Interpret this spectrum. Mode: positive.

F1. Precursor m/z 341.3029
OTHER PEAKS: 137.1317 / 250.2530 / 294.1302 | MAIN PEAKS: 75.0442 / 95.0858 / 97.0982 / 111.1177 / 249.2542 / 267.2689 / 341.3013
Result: Ion formula probably C21H41O3+. Eluted at 540 s.

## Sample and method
Source: Mus musculus
MS platform: maXis
Method: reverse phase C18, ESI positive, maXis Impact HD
Time: 6 months
Antibiotics: none
Strain: C57Bl/6
Extract: ethanol-water (9:1)
Material: feces
Treatment: normal chow diet
Study: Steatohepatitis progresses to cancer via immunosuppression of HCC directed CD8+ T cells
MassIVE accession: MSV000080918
